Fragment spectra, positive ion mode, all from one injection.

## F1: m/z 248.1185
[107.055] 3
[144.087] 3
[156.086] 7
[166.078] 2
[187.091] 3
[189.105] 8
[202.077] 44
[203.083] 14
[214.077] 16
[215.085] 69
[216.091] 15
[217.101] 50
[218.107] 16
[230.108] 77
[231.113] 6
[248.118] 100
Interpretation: Mass differences fit H2O to 230.108, CH2O to 218.107, CH4O to 216.091, C2H6O to 202.077. Elutes at 152 s.

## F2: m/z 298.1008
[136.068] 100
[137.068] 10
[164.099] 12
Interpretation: Tentatively 5'-methylthioadenosine, CSCC1OC(n2cnc3c(N)ncnc32)C(O)C1O (C11H15N5O3S, [M+H]+). A better scan would help confirm this. Confidence 0.52. Elutes at 152 s.
Ranked candidates for C11H15N5O3S [M+H]+: 0.52 5'-methylthioadenosine, CSCC1OC(n2cnc3c(N)ncnc32)C(O)C1O; 0.48 none of these

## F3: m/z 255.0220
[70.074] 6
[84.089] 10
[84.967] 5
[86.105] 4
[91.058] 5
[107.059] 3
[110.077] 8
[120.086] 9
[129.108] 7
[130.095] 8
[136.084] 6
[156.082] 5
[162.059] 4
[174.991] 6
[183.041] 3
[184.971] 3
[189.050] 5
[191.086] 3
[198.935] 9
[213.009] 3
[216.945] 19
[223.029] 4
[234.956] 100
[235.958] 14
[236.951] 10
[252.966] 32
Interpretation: Reads as inorganic or metal-containing ion. Confidence 0.80. Elutes at 154 s.

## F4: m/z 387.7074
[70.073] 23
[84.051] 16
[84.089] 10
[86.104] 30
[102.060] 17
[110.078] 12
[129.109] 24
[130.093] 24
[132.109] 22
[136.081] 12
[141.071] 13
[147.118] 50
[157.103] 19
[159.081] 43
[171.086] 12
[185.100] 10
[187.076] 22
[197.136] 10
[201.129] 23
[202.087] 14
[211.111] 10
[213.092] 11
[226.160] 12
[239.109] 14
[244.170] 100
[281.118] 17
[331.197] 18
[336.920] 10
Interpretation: Low-mass fragments fit 157.103 C12H13+, 147.118 C11H15+, 141.071 C11H9+. Elutes at 155 s.

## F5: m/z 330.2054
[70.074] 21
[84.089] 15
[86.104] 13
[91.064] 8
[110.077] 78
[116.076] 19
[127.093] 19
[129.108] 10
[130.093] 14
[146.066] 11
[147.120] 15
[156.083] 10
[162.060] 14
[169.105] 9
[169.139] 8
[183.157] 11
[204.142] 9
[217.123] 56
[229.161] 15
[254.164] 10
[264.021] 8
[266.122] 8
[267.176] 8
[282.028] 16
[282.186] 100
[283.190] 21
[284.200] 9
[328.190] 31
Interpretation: Ion formula probably C15H28N3O5+. A better scan would help confirm this. Much of the strong signal is not assigned to this ion. Elutes at 155 s.

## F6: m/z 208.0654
[116.056] 14
[134.066] 18
[144.051] 26
[148.045] 5
[162.061] 100 C6H12NO2S+ (loss of CH2O2)
[163.064] 6
Interpretation: Likely formula C7H13NO4S ([M+H]+, ion C7H14NO4S+). A better scan would help confirm this. Confidence 0.77. Elutes at 158 s.

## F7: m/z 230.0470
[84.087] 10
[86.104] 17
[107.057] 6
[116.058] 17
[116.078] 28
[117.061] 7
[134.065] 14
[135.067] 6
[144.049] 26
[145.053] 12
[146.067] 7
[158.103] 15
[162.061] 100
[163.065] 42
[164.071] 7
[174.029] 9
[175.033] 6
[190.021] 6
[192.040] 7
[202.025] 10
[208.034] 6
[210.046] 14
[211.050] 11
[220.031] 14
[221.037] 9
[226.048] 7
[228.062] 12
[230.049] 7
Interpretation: Ion formula probably C7H13NNaO4S+. This ion alone may not settle the call. Elutes at 160 s.

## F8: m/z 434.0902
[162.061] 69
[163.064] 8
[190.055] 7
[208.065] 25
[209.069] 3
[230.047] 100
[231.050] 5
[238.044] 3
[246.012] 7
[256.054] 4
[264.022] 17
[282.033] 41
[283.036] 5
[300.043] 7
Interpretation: Tentative formulas, best first: C15H20N3O10S+, score 0.09. Elutes at 161 s.

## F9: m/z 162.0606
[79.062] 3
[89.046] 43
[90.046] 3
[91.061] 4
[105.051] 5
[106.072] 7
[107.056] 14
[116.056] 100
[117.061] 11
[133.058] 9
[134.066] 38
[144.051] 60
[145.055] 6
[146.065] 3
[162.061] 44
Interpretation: Ion formula probably C6H12NO2S+. A better scan would help confirm this. Elutes at 161 s.

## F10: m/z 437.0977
[162.061] 47
[163.064] 5
[190.055] 4
[208.065] 13
[230.047] 100 C12H8NO4+
[231.050] 13
[246.011] 4
[264.022] 10
[282.033] 27
[283.036] 4
[300.042] 4
Interpretation: Ion formula probably C20H18N2NaO8+. Confidence 0.87. Elutes at 162 s.

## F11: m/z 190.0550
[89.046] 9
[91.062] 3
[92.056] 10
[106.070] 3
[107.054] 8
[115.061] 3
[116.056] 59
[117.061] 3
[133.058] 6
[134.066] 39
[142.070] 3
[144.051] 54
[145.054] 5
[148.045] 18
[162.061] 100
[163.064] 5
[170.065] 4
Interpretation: The ion is C7H12NO3S+. A better scan would help confirm this. Elutes at 162 s.

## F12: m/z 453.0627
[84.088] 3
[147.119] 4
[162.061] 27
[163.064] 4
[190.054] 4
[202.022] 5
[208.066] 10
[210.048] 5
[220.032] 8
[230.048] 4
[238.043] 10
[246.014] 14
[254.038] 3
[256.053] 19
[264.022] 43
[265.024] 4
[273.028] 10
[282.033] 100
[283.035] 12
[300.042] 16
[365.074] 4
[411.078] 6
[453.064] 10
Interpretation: Tentative formulas, best first: C18H17N2O10S+, score 0.24. Elutes at 163 s.

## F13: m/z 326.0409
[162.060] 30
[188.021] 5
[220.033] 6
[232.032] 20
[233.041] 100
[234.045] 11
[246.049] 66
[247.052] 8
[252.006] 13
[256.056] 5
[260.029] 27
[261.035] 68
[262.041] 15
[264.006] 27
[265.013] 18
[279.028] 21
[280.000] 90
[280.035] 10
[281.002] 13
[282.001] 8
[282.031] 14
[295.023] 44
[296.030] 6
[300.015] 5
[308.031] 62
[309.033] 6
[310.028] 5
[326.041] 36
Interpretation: Likely Urothion, CSc1c(C(O)CO)sc2nc3nc(N)[nH]c(=O)c3nc12 (C11H11N5O3S2, [M+H]+). Elutes at 163 s.

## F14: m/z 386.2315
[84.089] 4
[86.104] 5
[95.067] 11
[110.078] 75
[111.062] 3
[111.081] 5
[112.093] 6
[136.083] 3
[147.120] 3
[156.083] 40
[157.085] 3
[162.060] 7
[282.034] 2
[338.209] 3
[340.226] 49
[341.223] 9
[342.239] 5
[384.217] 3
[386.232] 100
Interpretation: Ion formula probably C18H32N3O6+. A better scan would help confirm this. Elutes at 168 s.

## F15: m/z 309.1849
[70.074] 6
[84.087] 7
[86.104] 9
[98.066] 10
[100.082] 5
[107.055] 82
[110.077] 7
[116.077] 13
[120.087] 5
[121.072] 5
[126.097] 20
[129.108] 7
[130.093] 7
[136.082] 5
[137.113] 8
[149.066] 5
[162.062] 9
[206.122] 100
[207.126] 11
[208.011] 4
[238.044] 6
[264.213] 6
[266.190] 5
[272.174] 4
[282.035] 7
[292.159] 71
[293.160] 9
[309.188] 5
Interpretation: Ion formula probably C16H25N2O4+. A better scan would help confirm this. Much of the strong signal is not assigned to this ion. Elutes at 168 s.

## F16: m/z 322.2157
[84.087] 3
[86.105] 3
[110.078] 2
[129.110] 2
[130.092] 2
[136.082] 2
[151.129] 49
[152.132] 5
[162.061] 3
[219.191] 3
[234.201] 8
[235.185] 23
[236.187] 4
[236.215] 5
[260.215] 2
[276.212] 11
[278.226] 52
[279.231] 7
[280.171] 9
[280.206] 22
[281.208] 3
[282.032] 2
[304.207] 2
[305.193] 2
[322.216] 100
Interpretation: Mass differences fit C2H2O to 280.206, C3H6 to 280.171, CO2 to 278.226, CH2O2 to 276.212. Elutes at 168 s.

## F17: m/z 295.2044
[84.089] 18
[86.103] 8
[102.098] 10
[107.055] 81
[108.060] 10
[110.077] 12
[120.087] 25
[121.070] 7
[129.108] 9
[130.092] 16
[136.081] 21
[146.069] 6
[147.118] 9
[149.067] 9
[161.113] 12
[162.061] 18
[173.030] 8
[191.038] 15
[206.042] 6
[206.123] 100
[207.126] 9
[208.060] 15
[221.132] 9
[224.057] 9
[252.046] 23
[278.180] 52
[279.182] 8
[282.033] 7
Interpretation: Mass differences fit NH3 to 278.180. Low-mass fragments fit 147.118 C11H15+. Elutes at 169 s.

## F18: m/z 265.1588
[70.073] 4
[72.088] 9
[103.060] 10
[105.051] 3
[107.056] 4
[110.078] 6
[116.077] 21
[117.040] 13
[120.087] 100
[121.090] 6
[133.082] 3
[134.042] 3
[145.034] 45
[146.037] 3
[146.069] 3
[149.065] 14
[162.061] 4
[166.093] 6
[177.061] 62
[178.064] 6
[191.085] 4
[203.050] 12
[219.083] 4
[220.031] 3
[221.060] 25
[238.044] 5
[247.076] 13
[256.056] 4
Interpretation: Likely formula C14H20N2O3 ([M+H]+, ion C14H21N2O3+). Much of the strong signal is not assigned to this ion. Elutes at 170 s.

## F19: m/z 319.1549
[111.063] 3
[126.072] 3
[132.050] 6
[140.088] 3
[150.061] 7
[151.067] 6
[151.129] 6
[187.092] 5
[230.094] 3
[231.081] 31
[232.084] 4
[233.145] 9
[242.096] 3
[257.106] 4
[259.124] 35
[260.125] 4
[277.134] 100 C13H17N4O3+ (loss of CH2N2)
[278.137] 11
[278.226] 4
[284.119] 14 C14H14N5O2+ (loss of H2O + NH3)
[302.129] 33 C14H16N5O3+ (loss of NH3)
[303.131] 4
[319.153] 10 C14H19N6O3+ precursor
Interpretation: Ion formula probably C14H19N6O3+. A better scan would help confirm this. Confidence 0.66. Elutes at 171 s.

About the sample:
Source: Mus musculus
MS platform: impact
Treatment: Trypanosoma cruzi infection (CL+Luc)
Latitude and longitude as deposited: 32.84 N, 117.26 W
Method: LC-MS C18 positive ESI, maXis Impact
Time: day 35 post-infection
Material: feces
Health: Chagas disease (infected)
Extract: 50% methanol
Infection phase: post
Repository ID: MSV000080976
